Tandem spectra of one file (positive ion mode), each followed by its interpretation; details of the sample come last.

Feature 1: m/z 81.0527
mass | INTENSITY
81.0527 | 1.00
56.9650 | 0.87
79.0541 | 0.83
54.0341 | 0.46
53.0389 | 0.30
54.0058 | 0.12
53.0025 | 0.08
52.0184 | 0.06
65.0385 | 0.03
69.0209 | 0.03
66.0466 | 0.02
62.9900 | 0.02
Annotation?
No annotation. RT = 11.3 min

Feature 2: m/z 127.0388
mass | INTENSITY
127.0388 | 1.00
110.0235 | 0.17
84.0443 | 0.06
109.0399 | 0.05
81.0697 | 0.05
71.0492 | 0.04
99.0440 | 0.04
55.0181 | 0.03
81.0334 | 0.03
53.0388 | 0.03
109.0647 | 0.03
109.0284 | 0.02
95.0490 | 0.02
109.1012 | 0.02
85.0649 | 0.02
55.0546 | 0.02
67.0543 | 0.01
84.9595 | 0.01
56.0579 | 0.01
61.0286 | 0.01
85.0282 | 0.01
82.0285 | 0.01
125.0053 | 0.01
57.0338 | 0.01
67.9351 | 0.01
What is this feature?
The ion is C6H7O3+. RT = 11.2 min

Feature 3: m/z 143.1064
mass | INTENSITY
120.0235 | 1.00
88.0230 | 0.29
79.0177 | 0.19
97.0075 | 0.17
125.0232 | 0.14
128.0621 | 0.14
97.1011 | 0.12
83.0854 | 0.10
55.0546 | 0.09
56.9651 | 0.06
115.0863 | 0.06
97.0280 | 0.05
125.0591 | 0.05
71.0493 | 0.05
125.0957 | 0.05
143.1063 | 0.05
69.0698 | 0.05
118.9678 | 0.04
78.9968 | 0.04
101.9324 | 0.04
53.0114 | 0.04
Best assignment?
Ion C8H15O2+, likely [M+H]+ of C8H14O2; structure open. Some main peaks are unassigned, so the spectrum may be mixed. RT = 11.2 min

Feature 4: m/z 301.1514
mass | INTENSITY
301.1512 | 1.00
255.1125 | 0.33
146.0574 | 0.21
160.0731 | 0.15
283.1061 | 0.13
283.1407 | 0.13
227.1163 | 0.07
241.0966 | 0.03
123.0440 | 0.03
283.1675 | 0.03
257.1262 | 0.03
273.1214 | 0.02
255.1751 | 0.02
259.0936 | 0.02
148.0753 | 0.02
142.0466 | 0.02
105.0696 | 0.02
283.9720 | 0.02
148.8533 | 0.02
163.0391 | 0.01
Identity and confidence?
Mass differences fit H2O to 283.1407. Low-mass fragments fit 123.0440 C7H7O2+. RT = 11.2 min

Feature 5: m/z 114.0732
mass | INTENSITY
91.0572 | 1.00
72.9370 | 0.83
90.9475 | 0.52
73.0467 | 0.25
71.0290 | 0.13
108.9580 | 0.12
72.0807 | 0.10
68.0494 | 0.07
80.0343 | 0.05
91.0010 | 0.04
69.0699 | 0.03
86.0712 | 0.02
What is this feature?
Unassigned. RT = 11.2 min

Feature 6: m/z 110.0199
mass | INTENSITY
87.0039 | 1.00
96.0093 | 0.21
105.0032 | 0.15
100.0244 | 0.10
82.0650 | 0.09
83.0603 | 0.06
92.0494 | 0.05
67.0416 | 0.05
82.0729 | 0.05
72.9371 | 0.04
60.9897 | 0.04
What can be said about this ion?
Reads as magnesium adduct ion (MgC2H4N3O+). A better scan would help confirm this. RT = 11.2 min

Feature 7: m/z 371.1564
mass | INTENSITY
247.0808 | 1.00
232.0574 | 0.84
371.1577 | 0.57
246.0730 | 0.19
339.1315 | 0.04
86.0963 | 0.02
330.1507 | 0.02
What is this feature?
Unassigned. RT = 11.3 min

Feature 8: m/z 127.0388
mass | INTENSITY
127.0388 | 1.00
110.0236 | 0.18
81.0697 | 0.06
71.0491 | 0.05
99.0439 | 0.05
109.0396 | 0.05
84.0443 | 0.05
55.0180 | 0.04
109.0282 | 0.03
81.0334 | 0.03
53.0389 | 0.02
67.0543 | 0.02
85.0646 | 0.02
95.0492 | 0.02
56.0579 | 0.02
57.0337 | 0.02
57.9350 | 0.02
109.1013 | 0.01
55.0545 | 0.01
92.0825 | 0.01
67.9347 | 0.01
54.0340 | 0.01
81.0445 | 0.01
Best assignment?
The ion is C6H7O3+. RT = 11.3 min

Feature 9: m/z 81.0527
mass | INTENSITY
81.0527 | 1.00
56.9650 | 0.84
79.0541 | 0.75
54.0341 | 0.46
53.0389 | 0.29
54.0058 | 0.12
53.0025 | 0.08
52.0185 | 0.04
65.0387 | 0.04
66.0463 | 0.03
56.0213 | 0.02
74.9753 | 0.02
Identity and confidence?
Not annotated. RT = 11.2 min

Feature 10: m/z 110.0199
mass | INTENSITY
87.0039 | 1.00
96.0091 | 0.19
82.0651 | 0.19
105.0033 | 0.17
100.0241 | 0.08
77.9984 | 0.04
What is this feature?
Reads as magnesium adduct ion (MgC2H4N3O+). A better scan would help confirm this. RT = 11.4 min

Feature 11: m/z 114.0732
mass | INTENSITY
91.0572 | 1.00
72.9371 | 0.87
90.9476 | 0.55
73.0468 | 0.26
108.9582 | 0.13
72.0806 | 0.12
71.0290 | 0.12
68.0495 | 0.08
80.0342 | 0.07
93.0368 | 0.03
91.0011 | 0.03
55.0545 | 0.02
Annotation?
Unassigned. RT = 11.3 min

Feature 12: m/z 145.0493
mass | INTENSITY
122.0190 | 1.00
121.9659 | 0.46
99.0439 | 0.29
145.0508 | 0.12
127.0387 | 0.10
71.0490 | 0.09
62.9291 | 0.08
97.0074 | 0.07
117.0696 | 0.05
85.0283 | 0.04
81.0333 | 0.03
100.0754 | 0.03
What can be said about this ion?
The ion is C6H9O4+. Some main peaks are unassigned, so the spectrum may be mixed. RT = 11.2 min

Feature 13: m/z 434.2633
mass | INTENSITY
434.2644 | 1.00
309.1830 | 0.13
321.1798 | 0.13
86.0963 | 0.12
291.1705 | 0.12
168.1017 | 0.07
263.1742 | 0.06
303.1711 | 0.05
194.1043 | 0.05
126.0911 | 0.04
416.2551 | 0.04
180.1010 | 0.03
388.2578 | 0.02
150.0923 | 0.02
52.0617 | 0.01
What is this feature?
The ion is C23H36N3O5+. RT = 11.4 min.
Peak assignments: 86.0963: C5H12N+; 126.0911: C7H12NO+; 168.1017: C9H14NO2+; 180.1010: C10H14NO2+; 194.1043: C10H14N2O2+•; 263.1742: C15H23N2O2+ (C8H13NO3 lost); 291.1705: C16H23N2O3+ (C7H13NO2 lost); 321.1798: C17H25N2O4+ (C6H11NO lost); 388.2578: C22H34N3O3+ (CH2O2 lost); 416.2551: C23H34N3O4+ (H2O lost); 434.2644: precursor

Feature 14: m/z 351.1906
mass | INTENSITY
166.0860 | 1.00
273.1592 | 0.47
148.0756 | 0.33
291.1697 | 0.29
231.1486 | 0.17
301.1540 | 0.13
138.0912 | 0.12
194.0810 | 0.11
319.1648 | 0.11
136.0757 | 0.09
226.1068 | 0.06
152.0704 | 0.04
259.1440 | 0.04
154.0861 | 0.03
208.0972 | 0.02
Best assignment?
Best ion formula, uncertain: C18H27N2O5+. RT = 11.4 min.
Peak assignments: 136.0757: C8H10NO+; 138.0912: C8H12NO+; 148.0756: C9H10NO+; 166.0860: C9H12NO2+ (C9H15NO3 lost); 194.0810: C10H12NO3+ (C8H15NO2 lost); 226.1068: C11H16NO4+ (C7H11NO lost); 231.1486: C14H19N2O+ (C4H8O4 lost); 273.1592: C16H21N2O2+ (C2H6O3 lost); 291.1697: C16H23N2O3+ (C2H4O2 lost); 301.1540: C17H21N2O3+ (CH6O2 lost); 319.1648: C17H23N2O4+ (CH4O lost)

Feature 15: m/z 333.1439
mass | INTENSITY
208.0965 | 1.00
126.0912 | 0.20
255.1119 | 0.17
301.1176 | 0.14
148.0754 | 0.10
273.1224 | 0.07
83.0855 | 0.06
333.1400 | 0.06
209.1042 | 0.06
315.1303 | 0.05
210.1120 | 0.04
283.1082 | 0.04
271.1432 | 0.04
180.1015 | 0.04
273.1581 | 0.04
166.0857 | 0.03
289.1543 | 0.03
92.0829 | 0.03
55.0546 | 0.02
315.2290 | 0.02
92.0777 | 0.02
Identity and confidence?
Ion C17H21N2O5+, likely [M+H]+ of C17H20N2O5; structure open. A better scan would help confirm this. RT = 11.3 min.
Peak assignments: 83.0855: C6H11+; 126.0912: C7H12NO+; 148.0754: C9H10NO+ (C8H11NO4 lost); 180.1015: C10H14NO2+ (C7H7NO3 lost); 208.0965: C11H14NO3+ (C6H7NO2 lost); 210.1120: C11H16NO3+ (C6H5NO2 lost); 255.1119: C15H15N2O2+ (C2H6O3 lost); 271.1432: C16H19N2O2+ (CH2O3 lost); 273.1224: C15H17N2O3+ (C2H4O2 lost); 283.1082: C16H15N2O3+ (CH6O2 lost); 301.1176: C16H17N2O4+ (CH4O lost); 333.1400: precursor

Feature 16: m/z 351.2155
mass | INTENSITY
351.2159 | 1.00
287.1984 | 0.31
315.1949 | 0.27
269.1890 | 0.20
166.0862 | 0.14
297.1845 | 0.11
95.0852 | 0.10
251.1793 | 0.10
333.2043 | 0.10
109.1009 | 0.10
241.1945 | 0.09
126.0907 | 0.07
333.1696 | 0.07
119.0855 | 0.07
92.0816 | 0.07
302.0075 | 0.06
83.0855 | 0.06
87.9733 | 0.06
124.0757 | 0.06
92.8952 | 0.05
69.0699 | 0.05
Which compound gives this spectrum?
Ion C20H31O5+, likely [M+H]+ of C20H30O5; structure open. RT = 11.2 min.
Peak assignments: 69.0699: C5H9+; 83.0855: C6H11+; 95.0852: C7H11+; 109.1009: C8H13+; 119.0855: C9H11+; 241.1945: C18H25+ (C2H6O5 lost); 251.1793: C19H23+ (CH8O5 lost); 269.1890: C19H25O+ (CH6O4 lost); 297.1845: C20H25O2+ (3 H2O lost); 315.1949: C20H27O3+ (2 H2O lost); 351.2159: precursor

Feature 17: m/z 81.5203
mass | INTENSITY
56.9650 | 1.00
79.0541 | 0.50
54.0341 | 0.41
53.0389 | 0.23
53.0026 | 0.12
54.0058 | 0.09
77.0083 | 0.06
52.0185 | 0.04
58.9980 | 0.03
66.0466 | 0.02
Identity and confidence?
Unassigned. RT = 11.4 min

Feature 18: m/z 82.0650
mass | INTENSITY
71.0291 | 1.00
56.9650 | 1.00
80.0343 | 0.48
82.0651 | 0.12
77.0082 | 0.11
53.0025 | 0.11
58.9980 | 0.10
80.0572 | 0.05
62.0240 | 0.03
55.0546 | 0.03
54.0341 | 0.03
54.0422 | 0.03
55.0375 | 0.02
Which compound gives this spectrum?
The ion is C5H8N+. This ion alone may not settle the call. Some main peaks are unassigned, so the spectrum may be mixed. RT = 11.2 min

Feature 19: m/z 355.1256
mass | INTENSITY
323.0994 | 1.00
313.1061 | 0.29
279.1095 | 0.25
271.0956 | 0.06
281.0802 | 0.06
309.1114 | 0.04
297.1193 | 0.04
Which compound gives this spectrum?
Ranked ion formulas (unconfirmed): C17H20N2NaO5+ (score 0.24, explains 68%). Mass differences fit CH4O to 323.0994. RT = 11.4 min

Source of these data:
Organism or sample type: Homo sapiens
Sample metadata: extract: wet; treatment: omnivore diet; material: stool; method: LC-MS/MS positive, data-dependent MS2 setting IE2
Title: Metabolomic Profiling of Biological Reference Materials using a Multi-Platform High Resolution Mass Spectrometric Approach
Tags: Metabolomics, Biofluid
Repository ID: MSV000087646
